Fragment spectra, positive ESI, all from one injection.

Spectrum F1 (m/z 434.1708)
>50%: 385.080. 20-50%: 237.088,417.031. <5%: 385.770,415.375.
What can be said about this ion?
Best ion formula, uncertain: C22H26F2N3O2S+. A better scan would help confirm this. Much of the strong signal is not assigned to this ion. RT 601 s.

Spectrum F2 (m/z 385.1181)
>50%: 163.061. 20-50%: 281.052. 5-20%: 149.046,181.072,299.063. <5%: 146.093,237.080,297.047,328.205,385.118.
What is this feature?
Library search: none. Formula: undetermined. By mass alone: 163.061 C6H11O5+, 149.046 C5H9O5+. RT 604 s.

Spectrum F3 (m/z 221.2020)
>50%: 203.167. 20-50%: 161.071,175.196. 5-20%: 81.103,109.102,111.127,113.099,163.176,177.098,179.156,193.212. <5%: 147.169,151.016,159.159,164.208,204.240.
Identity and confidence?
Best ion formula, uncertain: C14H25N2+. RT 609 s.
Peak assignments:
  m/z 203.167 C14H21N+•
  m/z 109.102 C8H13+ (loss of C6H12N2)

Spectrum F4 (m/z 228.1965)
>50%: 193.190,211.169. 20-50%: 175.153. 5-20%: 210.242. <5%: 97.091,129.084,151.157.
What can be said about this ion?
Best ion formula, uncertain: C13H26NO2+. Much of the strong signal is not assigned to this ion. RT 613 s.

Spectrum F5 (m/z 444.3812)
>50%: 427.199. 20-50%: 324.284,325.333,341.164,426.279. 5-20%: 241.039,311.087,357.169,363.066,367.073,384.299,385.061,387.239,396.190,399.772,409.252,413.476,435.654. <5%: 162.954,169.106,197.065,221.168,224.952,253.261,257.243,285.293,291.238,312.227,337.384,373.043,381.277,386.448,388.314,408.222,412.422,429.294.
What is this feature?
Reads as siloxane background ion. A better scan would help confirm this. RT 616 s.

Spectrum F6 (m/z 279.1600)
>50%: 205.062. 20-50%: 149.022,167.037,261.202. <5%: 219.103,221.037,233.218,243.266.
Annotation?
Best ion formula, uncertain: C16H23O4+. A better scan would help confirm this. Much of the strong signal is not assigned to this ion. RT 628 s.

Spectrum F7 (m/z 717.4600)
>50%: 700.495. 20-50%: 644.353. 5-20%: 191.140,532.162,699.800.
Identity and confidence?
Best ion formula, uncertain: C42H61N4O6+. A better scan would help confirm this. Much of the strong signal is not assigned to this ion. RT 631 s.

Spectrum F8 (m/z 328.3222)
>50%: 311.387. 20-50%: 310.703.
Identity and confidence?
The ion is C20H42NO2+. A better scan would help confirm this. Much of the strong signal is not assigned to this ion. RT 641 s.

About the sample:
Instrument: LTQ Velos ETD
Study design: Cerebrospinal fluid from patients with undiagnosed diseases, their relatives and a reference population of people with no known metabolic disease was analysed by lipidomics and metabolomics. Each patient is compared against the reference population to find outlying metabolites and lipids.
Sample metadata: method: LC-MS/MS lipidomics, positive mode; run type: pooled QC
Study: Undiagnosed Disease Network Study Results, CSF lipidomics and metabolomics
